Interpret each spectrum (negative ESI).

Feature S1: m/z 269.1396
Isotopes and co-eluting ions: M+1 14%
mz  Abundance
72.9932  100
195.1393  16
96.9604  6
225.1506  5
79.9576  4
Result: [M-H]- of C14H22O5; best candidate, uncertain: O=C(O)C(O)C(C(=O)O)C12CCCCC1CCCC2. Estimated probability 0.51. Retention 95 s. Collision energy 77.
Candidates for C14H22O5 [M-H]-, with the chance of each: O=C(O)C(O)C(C(=O)O)C12CCCCC1CCCC2: 0.51 | O=C(O)C(O)C(C(=O)O)C1CCCC2CCCCC21: 0.05 | other: 0.44
Fragment ions: 225.1506 = C13H21O3- | 195.1393 = C12H19O2- | 72.9932 = C2HO3-

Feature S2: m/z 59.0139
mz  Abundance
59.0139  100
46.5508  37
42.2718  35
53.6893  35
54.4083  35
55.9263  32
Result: Composition C2H3O2-; not identified further. A better scan would help confirm this. Much of the strong signal is not assigned to this ion. Retention 96 s. Collision energy 77.

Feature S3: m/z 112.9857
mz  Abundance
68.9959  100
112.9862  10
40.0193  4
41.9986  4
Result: [M-H]- of C2HF3O2; a weak lead is Trifluoroacetic acid, O=C(O)C(F)(F)F or something close to it. Likely class: Carboxylic acids and derivatives. Estimated probability 0.52. Retention 96 s. Collision energy 77.
Candidates for C2HF3O2 [M-H]-, with the chance of each: Trifluoroacetic acid, O=C(O)C(F)(F)F: 0.49 | other: 0.51
Fragment ions: 112.9862 = C2F3O2- (precursor) | 68.9959 = CF3-

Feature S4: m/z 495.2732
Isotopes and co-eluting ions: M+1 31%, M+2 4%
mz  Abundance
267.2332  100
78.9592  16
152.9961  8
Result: Likely the lipid LPG 17:1 (C23H45O9P, [M-H]-). Estimated probability 0.89. Retention 96 s. Collision energy 77.
Fragment ions: 267.2332 = C17H31O2- | 152.9961 = C3H6O5P- | 78.9592 = O3P-

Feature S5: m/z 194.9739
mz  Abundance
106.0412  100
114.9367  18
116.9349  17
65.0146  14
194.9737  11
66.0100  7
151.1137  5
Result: Likely inorganic or metal-containing ion. A better scan would help confirm this. Estimated probability 0.78. Retention 97 s. Collision energy 77.

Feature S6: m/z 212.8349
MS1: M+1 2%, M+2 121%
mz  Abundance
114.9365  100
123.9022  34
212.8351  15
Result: Likely inorganic or metal-containing ion. Estimated probability 0.80. Retention 97 s. Collision energy 77.

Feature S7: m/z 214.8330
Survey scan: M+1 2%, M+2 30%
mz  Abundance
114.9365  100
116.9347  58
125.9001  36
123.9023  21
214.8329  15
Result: Likely inorganic or metal-containing ion. Estimated probability 0.80. Retention 97 s. Collision energy 77.

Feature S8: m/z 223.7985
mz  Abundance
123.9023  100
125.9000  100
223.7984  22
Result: Likely inorganic or metal-containing ion. A better scan would help confirm this. Estimated probability 0.78. Retention 97 s. Collision energy 77.

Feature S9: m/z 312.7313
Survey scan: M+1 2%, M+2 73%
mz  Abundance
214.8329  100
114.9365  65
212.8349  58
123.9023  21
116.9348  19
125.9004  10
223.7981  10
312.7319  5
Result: Likely inorganic or metal-containing ion. Estimated probability 0.80. Retention 97 s. Collision energy 77.

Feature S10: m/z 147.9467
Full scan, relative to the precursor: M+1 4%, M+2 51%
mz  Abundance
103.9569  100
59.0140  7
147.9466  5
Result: Likely inorganic or metal-containing ion. Estimated probability 0.80. Retention 97 s. Collision energy 77.

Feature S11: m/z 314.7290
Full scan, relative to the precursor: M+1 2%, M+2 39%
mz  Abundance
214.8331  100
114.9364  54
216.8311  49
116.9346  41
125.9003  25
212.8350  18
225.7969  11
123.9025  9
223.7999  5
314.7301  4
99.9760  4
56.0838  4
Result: Likely inorganic or metal-containing ion. Estimated probability 0.80. Retention 97 s. Collision energy 77.

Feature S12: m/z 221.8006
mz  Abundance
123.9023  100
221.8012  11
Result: Likely inorganic or metal-containing ion. Estimated probability 0.65. Retention 97 s. Collision energy 77.

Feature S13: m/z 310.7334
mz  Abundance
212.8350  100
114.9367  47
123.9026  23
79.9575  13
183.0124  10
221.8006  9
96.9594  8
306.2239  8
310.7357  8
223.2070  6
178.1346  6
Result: Likely inorganic or metal-containing ion. Estimated probability 0.80. Retention 97 s. Collision energy 77.

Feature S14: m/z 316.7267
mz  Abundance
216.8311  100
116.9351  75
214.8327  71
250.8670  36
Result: Likely inorganic or metal-containing ion. Estimated probability 0.80. Retention 98 s. Collision energy 77.

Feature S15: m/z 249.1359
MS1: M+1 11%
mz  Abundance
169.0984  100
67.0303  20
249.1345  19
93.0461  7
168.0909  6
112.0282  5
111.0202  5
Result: [M-H]- of C12H18N4O2; a weak lead is Cyclo(histidyl-leucyl), CC(C)CC1NC(=O)C(Cc2cnc[nH]2)NC1=O or something close to it. Likely class: Carboxylic acids and derivatives. Estimated probability 0.67. Retention 99 s. Collision energy 77.
Candidates for C12H18N4O2 [M-H]-, with the chance of each: Cyclo(histidyl-leucyl), CC(C)CC1NC(=O)C(Cc2cnc[nH]2)NC1=O: 0.67 | other: 0.33
Fragment ions: 249.1345 = C12H17N4O2- (precursor) | 169.0984 = C8H13N2O2- | 111.0202 = C4H3N2O2- | 93.0461 = C5H5N2- | 67.0303 = C3H3N2-

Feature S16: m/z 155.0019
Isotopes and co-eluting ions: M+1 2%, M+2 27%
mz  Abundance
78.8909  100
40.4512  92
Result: Best ion formula, uncertain: C3H7O5S-. A better scan would help confirm this. Much of the strong signal is not assigned to this ion. Retention 99 s. Collision energy 77.

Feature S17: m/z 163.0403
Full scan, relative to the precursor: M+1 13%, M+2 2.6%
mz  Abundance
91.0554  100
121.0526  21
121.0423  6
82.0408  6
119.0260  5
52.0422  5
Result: [M-H]- of C9H8O3; best candidate, uncertain: Phenylpyruvic acid, O=C(O)C(=O)Cc1ccccc1. Likely class: Benzene and substituted derivatives. Estimated probability 0.58. Retention 100 s. Collision energy 77.
Candidates for C9H8O3 [M-H]-, with the chance of each: Phenylpyruvic acid, O=C(O)C(=O)Cc1ccccc1: 0.58 | 3-hydroxy-7-methyl-3H-2-benzofuran-1-one, Cc1cccc2c1C(=O)OC2O: 0.03 | other: 0.39
Fragment ions: 91.0554 = C7H7-

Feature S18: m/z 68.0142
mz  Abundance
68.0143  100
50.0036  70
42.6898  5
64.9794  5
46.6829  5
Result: C3H2NO-; most likely C3H3NO as [M-H]-. No structure assigned. Estimated probability 0.92. Retention 101 s. Collision energy 77.
Fragment ions: 68.0143 = C3H2NO- (precursor) | 50.0036 = C3N-

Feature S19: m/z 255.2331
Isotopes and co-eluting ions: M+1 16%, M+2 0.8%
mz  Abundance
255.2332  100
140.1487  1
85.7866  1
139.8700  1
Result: Best ion formula, uncertain: C16H31O2-. A better scan would help confirm this. Retention 101 s. Collision energy 77.

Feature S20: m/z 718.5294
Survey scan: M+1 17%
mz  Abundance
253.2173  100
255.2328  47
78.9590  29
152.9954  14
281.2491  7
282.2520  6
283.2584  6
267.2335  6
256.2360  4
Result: A weak lead: PE 34:1, C39H76NO8P, [M-H]-. The selected precursor is its M+2 isotope peak. Estimated probability 0.53. Retention 101 s. Collision energy 77.

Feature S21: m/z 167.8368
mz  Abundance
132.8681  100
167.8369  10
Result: Likely inorganic or metal-containing ion. Estimated probability 0.65. Retention 103 s. Collision energy 77.

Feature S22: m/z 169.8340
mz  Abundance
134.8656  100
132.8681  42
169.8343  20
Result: Likely inorganic or metal-containing ion. A better scan would help confirm this. Estimated probability 0.78. Retention 103 s. Collision energy 77.

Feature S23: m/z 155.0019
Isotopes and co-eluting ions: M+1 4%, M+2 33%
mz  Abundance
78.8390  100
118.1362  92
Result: Best ion formula, uncertain: C3H7O5S-. A better scan would help confirm this. Retention 103 s. Collision energy 77.

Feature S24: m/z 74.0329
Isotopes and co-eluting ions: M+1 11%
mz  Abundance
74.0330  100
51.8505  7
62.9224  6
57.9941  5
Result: Composition C3H5O2-; not identified further. The selected precursor is its M+1 isotope peak. Retention 103 s. Collision energy 77.

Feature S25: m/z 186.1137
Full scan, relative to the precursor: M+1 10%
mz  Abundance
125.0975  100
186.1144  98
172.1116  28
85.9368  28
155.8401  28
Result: C9H16NO3-; most likely C9H17NO3 as [M-H]-. No structure assigned. Estimated probability 0.78. Retention 103 s. Collision energy 77.
Fragment ions: 186.1144 = C9H16NO3- (precursor) | 125.0975 = C8H13O-

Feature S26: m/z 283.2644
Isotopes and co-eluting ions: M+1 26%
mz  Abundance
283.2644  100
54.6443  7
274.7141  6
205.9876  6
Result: Composition C18H35O2-; not identified further. A better scan would help confirm this. Retention 104 s. Collision energy 77.

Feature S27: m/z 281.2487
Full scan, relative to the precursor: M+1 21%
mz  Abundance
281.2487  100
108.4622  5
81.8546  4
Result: Composition C18H33O2-; not identified further. A better scan would help confirm this. Retention 104 s. Collision energy 77.

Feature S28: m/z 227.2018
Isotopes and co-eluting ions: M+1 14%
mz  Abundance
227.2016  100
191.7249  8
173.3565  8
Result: Composition C14H27O2-; not identified further. A better scan would help confirm this. Retention 104 s. Collision energy 77.

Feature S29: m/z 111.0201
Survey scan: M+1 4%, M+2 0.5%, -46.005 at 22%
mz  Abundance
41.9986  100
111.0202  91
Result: Composition C4H3N2O2-; not identified further. A better scan would help confirm this. Estimated probability 0.98. Retention 105 s. Collision energy 77.
Fragment ions: 111.0202 = C4H3N2O2- (precursor) | 41.9986 = CNO-

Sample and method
Source: Escherichia coli
Acquired on: Thermo Orbitrap Exploris 240
Time: 4 h
Strain: clinical isolate
Dose: 4x MIC
Material: bacterial cell pellet
Title: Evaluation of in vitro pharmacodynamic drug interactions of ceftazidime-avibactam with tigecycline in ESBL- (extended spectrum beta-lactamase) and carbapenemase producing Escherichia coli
